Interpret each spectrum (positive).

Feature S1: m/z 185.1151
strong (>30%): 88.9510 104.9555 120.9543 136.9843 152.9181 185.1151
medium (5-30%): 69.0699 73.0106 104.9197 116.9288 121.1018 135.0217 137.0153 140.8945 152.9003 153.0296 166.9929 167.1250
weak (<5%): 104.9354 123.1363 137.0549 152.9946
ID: No formula scored well. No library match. It comes off at 547 s.

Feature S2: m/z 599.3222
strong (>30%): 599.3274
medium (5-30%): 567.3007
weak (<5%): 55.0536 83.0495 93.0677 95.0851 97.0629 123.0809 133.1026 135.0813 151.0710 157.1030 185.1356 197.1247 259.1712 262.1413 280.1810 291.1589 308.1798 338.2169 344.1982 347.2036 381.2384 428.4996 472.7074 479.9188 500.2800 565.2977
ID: No formula scored well. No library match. It comes off at 550 s.

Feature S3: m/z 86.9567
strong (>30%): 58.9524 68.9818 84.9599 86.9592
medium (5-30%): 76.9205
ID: Reads as inorganic or metal-containing ion. Estimated probability 0.80. It comes off at 554 s.

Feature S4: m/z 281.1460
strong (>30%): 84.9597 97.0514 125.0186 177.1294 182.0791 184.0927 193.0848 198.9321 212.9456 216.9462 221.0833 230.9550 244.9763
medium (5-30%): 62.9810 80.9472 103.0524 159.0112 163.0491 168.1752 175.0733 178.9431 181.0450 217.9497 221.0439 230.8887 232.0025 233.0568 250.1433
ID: No formula scored well. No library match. It comes off at 555 s.

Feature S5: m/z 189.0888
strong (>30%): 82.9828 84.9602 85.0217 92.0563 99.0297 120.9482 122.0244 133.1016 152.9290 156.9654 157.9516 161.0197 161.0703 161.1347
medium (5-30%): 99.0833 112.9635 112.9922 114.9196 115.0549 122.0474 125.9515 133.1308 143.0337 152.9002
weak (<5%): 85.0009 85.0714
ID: No formula scored well. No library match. It comes off at 555 s.

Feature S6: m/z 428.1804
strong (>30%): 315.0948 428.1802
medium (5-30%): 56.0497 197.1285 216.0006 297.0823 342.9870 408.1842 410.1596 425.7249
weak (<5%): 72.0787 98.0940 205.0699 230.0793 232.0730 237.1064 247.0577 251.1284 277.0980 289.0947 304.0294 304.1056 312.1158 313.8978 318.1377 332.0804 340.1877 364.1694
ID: Ion C20H27N3NaO6+, likely [M+Na]+ of C20H27N3O6; structure open. This ion alone may not settle the call. Estimated probability 0.75. It comes off at 556 s.
Fragment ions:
- 56.0497 C3H6N+
- 197.1285 C10H17N2O2+
- 205.0699 C8H13O6+
- 230.0793 C11H13NNaO3+
- 247.0577 C11H12NaO5+
- 251.1284 C14H19O4+
- 277.0980 C17H13N2O2+
- 312.1158 C11H19N3NaO6+
- 315.0948 C14H16N2NaO5+
- 428.1802 C20H27N3NaO6+ (precursor)

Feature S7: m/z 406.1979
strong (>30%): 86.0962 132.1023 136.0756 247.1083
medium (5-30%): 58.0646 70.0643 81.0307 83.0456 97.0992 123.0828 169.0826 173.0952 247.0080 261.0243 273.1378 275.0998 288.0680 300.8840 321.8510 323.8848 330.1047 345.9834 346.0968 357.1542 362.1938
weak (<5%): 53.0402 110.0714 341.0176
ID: Ion C20H28N3O6+, likely [M+H]+ of C20H27N3O6; structure open. Estimated probability 0.81. It comes off at 556 s.
Fragment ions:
- 58.0646 C3H8N+
- 70.0643 C4H8N+
- 86.0962 C5H12N+
- 110.0714 C5H8N3+
- 132.1023 C6H14NO2+
- 136.0756 C8H10NO+
- 169.0826 C4H13N2O5+
- 247.1083 C13H15N2O3+
- 273.1378 C19H17N2+

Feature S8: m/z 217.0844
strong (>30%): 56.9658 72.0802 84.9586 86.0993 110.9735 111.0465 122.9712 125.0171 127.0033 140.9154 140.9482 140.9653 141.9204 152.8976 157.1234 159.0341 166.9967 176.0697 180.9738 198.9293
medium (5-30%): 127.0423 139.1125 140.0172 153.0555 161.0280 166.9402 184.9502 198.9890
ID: No formula scored well. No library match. It comes off at 557 s.

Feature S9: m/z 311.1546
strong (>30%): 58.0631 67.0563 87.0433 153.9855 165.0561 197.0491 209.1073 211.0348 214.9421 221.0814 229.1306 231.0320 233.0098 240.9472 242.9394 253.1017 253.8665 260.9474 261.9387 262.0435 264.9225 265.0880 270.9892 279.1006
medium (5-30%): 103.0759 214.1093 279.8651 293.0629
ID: No formula scored well. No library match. It comes off at 557 s.

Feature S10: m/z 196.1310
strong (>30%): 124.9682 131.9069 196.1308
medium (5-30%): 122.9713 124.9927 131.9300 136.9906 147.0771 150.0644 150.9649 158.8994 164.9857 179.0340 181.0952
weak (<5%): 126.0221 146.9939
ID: Composition C9H19NNaO2+; not identified further. This ion alone may not settle the call. It comes off at 558 s.

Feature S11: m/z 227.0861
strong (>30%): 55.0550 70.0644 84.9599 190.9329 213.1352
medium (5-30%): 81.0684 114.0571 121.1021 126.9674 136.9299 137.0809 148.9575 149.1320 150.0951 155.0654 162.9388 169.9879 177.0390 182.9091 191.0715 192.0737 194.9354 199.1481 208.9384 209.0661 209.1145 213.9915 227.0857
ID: No formula scored well. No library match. It comes off at 558 s.

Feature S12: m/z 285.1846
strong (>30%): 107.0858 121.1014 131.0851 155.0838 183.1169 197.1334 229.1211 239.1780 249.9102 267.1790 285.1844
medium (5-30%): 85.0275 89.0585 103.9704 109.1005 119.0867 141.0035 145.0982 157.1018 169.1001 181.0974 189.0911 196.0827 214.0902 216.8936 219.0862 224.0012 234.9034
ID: Best ion formula, uncertain: C19H25O2+. It comes off at 566 s.

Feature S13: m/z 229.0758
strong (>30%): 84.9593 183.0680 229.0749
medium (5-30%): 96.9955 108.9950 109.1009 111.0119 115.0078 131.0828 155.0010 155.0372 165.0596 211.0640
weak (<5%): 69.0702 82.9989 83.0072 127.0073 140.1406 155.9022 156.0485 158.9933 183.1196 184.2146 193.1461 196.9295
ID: Likely calcium adduct ion: CaC9H17O4+. Estimated probability 0.60. It comes off at 568 s.

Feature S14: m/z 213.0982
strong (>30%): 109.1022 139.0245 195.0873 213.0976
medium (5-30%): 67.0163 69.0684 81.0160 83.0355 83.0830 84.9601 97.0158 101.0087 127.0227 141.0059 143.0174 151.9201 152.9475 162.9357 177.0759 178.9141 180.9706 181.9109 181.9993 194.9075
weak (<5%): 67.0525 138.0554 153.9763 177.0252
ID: Losses from the precursor: H2O to 195.0873. Formula candidates: C8H13N4O3+ (48% of fragment height). Top candidate: [M+H]+ of C8H12N4O3. Under C8H13N4O3+: peaks explained: 195.0873 C8H11N4O2+, 139.0245 C4H3N4O2+, 138.0554 C7H8NO2+. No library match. It comes off at 568 s.

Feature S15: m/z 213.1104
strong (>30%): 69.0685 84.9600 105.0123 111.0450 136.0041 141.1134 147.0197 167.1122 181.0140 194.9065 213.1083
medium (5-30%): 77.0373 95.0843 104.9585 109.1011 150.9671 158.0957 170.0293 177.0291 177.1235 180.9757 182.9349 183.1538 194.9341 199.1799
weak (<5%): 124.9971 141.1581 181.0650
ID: No formula scored well. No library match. It comes off at 582 s.

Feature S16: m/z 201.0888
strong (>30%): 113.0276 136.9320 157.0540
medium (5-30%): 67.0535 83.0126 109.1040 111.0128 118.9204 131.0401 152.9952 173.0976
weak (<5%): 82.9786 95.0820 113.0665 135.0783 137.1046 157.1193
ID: Best ion formula, uncertain: C11H14NaO2+. This ion alone may not settle the call. Some main peaks are unassigned, so the spectrum may be mixed. It comes off at 594 s.

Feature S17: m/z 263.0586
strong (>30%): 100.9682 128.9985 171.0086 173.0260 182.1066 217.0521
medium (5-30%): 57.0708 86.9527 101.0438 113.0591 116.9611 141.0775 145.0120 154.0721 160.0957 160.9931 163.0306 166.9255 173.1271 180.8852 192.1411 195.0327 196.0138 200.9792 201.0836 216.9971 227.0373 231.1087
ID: Losses from the precursor: 2 H2O to 227.0373, CH2O2 to 217.0521. No formula scored well. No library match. It comes off at 597 s.

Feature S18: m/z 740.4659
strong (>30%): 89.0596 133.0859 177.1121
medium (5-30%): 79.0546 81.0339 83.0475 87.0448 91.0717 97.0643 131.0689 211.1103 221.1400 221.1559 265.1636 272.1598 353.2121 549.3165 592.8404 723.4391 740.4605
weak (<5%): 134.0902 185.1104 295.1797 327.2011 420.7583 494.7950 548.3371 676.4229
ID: Tentatively HO-PEG16-OH, OCCOCCOCCOCCOCCOCCOCCOCCOCCOCCOCCOCCOCCOCCOCCOCCO (C32H66O17, [M+NH4]+). Class: Organooxygen compounds. Estimated probability 0.65. It comes off at 604 s.
Structure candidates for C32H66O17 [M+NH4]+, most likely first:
- HO-PEG16-OH, OCCOCCOCCOCCOCCOCCOCCOCCOCCOCCOCCOCCOCCOCCOCCOCCO: 0.65
- other: 0.35
Fragment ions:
- 79.0546 C6H7+
- 81.0339 C5H5O+
- 87.0448 C4H7O2+
- 89.0596 C4H9O2+
- 97.0643 C6H9O+
- 133.0859 C6H13O3+
- 177.1121 C8H17O4+
- 221.1400 C10H21O5+
- 265.1636 C12H25O6+
- 353.2121 C23H29O3+
- 723.4391 C32H67O17+ (NH3 lost)
- 740.4605 C32H70NO17+ (precursor)

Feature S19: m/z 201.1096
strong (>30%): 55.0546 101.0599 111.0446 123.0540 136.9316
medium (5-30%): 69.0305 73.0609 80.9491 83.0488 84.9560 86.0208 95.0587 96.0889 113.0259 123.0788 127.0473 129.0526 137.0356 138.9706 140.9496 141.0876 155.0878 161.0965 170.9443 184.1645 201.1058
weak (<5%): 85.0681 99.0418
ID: The ion at 101.0599 would be the monomer if this is a proton-bound dimer. Losses from the precursor: C2H4O2 to 141.0876. No formula scored well. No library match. It comes off at 611 s.

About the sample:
Organism: Mus musculus
MS platform: 6545 Q-TOF LC/MS
Preparation in this study: BALF extracted with chloroform-methanol-water (1:3:1); LC-MS/MS on Agilent 6545 Q-TOF, Poroshell 120 SB-C18 column (2.1x100 mm, 2.7 um), positive mode.
Treatment: LPS ARDS plus IL10 engineered EVs
Health: ARDS model
Extract: chloroform-methanol-water (1:3:1)
Material: bronchoalveolar lavage fluid
Latitude and longitude as deposited: 40.00 N, 83.02 W
Data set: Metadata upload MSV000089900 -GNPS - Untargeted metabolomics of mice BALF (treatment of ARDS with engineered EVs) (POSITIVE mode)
